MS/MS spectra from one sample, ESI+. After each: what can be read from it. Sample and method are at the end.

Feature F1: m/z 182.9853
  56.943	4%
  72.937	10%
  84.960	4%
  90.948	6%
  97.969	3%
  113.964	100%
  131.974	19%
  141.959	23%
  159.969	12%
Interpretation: Reads as inorganic or metal-containing ion. RT = 90 s

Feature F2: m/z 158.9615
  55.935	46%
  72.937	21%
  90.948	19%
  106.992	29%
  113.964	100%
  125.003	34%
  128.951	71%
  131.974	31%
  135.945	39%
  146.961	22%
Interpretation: Reads as inorganic or metal-containing ion. RT = 91 s

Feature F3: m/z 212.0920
  81.034	45% <C5H5O+ (loss of C5H9NO3)>
  88.076	69% <C4H10NO+ (loss of C6H4O3)>
  95.086	44% <C7H11+ (loss of C3H3NO4)>
  111.044	54% <C6H7O2+ (loss of C4H7NO2)>
  134.060	64% <C8H8NO+ (loss of C2H6O3)>
  152.071	40% <C8H10NO2+ (loss of C2H4O2)>
  185.072	87%
  194.082	68% <C10H12NO3+ (loss of H2O)>
  195.077	47%
  212.092	100% <C10H14NO4+ (precursor)>
Interpretation: Tentative composition C10H14NO4+. RT = 94 s

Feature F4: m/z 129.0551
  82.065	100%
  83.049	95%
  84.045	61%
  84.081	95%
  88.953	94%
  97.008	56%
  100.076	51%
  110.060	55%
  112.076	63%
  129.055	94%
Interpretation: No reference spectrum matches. Formula: undetermined. Mass differences fit CH2O2 to 83.049. By mass alone: 84.045 C4H6NO+, 83.049 C5H7O+. RT = 94 s

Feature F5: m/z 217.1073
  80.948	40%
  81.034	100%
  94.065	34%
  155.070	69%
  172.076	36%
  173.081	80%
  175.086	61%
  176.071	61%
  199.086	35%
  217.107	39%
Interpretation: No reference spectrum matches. Formula candidates: C10H17O5+ (42% of fragment height). By mass alone: 173.081 C8H13O4+, 155.070 C8H11O3+, 94.065 C6H8N+, 81.034 C5H5O+. RT = 96 s

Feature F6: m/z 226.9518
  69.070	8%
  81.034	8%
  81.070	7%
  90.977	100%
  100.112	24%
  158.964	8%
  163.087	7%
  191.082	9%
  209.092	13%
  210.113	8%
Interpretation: Reads as salt cluster ion (C3H3O6Na4+). A better scan would help confirm this. RT = 96 s

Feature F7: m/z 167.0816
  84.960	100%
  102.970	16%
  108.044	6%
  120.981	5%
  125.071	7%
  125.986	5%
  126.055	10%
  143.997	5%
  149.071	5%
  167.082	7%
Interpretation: Ion C8H11N2O2+, likely [M+H]+ of C8H10N2O2; structure open. Some main peaks are unassigned, so the spectrum may be mixed. RT = 97 s

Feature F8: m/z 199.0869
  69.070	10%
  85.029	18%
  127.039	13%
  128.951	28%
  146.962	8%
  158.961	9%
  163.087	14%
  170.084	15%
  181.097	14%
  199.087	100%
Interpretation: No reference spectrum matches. Formula: undetermined. By mass alone: 69.070 C5H9+. RT = 98 s

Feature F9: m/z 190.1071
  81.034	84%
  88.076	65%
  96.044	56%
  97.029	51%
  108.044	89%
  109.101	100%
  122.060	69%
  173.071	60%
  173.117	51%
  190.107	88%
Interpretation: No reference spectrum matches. Formula candidates: C8H16NO4+ (77% of fragment height). The first would be C8H15NO4 as [M+H]+. Assuming C8H16NO4+: peaks explained: 122.060 C7H8NO+, 108.044 C6H6NO+, 97.029 C5H5O2+, 96.044 C5H6NO+, 88.076 C4H10NO+, 81.034 C5H5O+. RT = 98 s

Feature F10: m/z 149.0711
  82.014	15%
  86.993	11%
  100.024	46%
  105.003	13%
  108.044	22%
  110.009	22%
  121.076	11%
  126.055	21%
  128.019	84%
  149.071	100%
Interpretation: Composition C8H9N2O+; not identified further. A better scan would help confirm this. Some main peaks are unassigned, so the spectrum may be mixed. RT = 100 s

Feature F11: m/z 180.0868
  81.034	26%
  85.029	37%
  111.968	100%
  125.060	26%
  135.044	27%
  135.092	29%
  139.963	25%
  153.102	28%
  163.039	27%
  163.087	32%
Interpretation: Tentative composition C6H14NO5+. Some main peaks are unassigned, so the spectrum may be mixed. RT = 102 s

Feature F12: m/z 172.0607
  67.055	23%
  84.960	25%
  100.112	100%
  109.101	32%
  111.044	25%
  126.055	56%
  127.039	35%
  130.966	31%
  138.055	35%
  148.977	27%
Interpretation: Composition C7H10NO4+; not identified further. A better scan would help confirm this. RT = 105 s

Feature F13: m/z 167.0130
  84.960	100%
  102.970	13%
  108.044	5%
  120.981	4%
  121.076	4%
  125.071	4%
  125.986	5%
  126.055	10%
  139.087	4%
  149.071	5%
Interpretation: Reads as calcium adduct ion (CaC5H7N2O2+). RT = 107 s

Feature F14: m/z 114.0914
  68.050	7% <C4H6N+ (loss of C2H6O)>
  69.034	13% <C4H5O+ (loss of C2H7N)>
  69.070	11% <C5H9+ (loss of CH3NO)>
  72.081	19% <C4H10N+ (loss of C2H2O)>
  72.937	41%
  86.060	10% <C4H8NO+ (loss of C2H4)>
  90.948	16%
  96.081	14% <C6H10N+ (loss of H2O)>
  97.065	7% <C6H9O+ (loss of NH3)>
  114.091	100% <C6H12NO+ (precursor)>
Interpretation: Ion C6H12NO+, likely [M+H]+ of C6H11NO; structure open. RT = 109 s.
Candidates for C6H11NO [M+H]+, with the chance of each: Caprolactam, OC1=NCCCCC1 0.13; 3-iminohexan-2-one, CCCC(=N)C(C)=O 0.05; not listed 0.82

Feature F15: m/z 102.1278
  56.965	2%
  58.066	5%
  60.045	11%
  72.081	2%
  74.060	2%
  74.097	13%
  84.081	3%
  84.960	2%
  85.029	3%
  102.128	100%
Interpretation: Ion C6H16N+, likely [M+H]+ of C6H15N; structure open. RT = 110 s

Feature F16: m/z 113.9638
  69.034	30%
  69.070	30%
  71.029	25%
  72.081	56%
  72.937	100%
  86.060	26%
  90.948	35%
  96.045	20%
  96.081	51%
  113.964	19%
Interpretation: Reads as iron adduct ion (FeC2H4NO+). A better scan would help confirm this. RT = 110 s

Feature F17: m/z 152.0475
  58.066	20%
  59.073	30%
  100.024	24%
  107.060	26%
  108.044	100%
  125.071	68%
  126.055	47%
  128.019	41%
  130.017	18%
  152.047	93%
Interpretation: Tentative composition C6H11KNO+. This ion alone may not settle the call. Some main peaks are unassigned, so the spectrum may be mixed. RT = 111 s

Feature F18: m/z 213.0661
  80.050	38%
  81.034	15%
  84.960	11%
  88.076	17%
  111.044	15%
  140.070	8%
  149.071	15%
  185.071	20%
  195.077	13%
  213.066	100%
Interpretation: Composition C12H9N2O2+; not identified further. RT = 111 s

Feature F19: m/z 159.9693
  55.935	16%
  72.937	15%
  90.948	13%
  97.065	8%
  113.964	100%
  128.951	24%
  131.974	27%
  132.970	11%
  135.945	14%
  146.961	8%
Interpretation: Reads as inorganic or metal-containing ion. RT = 112 s

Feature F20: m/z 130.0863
  67.055	26% <C5H7+ (loss of CH5NO2)>
  83.049	24% <C5H7O+ (loss of CH5NO)>
  84.045	33% <C4H6NO+ (loss of C2H6O)>
  84.081	56% <C5H10N+ (loss of CH2O2)>
  87.004	36%
  88.953	47%
  97.008	31%
  112.076	40% <C6H10NO+ (loss of H2O)>
  113.964	23%
  130.086	100% <C6H12NO2+ (precursor)>
Interpretation: Ion C6H12NO2+, likely [M+H]+ of C6H11NO2; structure open. RT = 113 s

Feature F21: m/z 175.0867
  80.050	74% <C5H6N+ (loss of C5H5NO)>
  81.034	25% <C5H5O+ (loss of C5H6N2)>
  97.065	15% <C6H9O+ (loss of C4H2N2)>
  106.992	17%
  126.055	15%
  128.951	16%
  148.076	23% <C9H10NO+ (loss of HCN)>
  149.024	25%
  158.081	16%
  175.087	100% <C10H11N2O+ (precursor)>
Interpretation: Tentative composition C10H11N2O+. RT = 116 s

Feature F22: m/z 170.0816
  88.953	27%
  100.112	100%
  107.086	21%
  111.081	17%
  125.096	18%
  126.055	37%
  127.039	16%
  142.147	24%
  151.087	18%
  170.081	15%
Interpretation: Tentative composition C8H12NO3+. Some main peaks are unassigned, so the spectrum may be mixed. RT = 118 s

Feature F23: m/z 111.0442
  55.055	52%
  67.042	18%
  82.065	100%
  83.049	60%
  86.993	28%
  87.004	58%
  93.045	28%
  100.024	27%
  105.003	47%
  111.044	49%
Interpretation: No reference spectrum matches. Formula: undetermined. Mass differences fit CO to 83.049. By mass alone: 83.049 C5H7O+, 55.055 C4H7+. RT = 119 s

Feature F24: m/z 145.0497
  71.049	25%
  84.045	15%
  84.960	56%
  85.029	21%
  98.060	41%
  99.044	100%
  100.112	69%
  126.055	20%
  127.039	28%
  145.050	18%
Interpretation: Composition C6H9O4+; not identified further. RT = 122 s

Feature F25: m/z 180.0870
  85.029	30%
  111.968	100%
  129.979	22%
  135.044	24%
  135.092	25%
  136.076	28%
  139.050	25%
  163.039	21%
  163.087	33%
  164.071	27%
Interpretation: Tentative composition C6H14NO5+. Some main peaks are unassigned, so the spectrum may be mixed. RT = 127 s

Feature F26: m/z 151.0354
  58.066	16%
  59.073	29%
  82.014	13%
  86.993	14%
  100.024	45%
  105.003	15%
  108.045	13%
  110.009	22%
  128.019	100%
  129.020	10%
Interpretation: Reads as magnesium adduct ion (MgC5H7N2O2+). A better scan would help confirm this. RT = 130 s

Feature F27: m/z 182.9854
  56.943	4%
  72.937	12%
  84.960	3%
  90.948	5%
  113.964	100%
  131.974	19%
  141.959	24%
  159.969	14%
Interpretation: Reads as inorganic or metal-containing ion. RT = 131 s

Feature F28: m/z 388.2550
  89.060	100% <C4H9O2+>
  118.080	6%
  133.086	56% <C6H13O3+>
  177.112	12% <C8H17O4+>
  196.002	5%
  285.981	6%
  320.035	6%
  336.738	7%
  371.228	19% <C16H35O9+ (loss of NH3)>
  372.230	8%
Interpretation: [M+NH4]+ of C16H34O9, probably Octaethylene glycol, OCCOCCOCCOCCOCCOCCOCCOCCO. RT = 131 s.
Candidates for C16H34O9 [M+NH4]+, with the chance of each: Octaethylene glycol, OCCOCCOCCOCCOCCOCCOCCOCCO 0.72; not listed 0.28

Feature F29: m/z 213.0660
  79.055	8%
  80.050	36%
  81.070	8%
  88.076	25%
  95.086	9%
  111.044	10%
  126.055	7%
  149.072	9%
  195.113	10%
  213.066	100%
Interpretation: Tentative composition C12H9N2O2+. RT = 131 s

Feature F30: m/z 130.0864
  67.055	21% <C5H7+ (loss of CH5NO2)>
  83.049	29% <C5H7O+ (loss of CH5NO)>
  84.045	26% <C4H6NO+ (loss of C2H6O)>
  84.081	70% <C5H10N+ (loss of CH2O2)>
  87.004	21%
  88.953	59%
  97.008	30%
  112.076	47% <C6H10NO+ (loss of H2O)>
  113.060	19% <C6H9O2+ (loss of NH3)>
  130.086	100% <C6H12NO2+ (precursor)>
Interpretation: Ion C6H12NO2+, likely [M+H]+ of C6H11NO2; structure open. RT = 133 s

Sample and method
Instrument: Q Exactive
Study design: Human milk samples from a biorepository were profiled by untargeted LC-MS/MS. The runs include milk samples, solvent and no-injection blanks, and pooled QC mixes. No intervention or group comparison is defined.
Run type: blank
Method: no injection blank
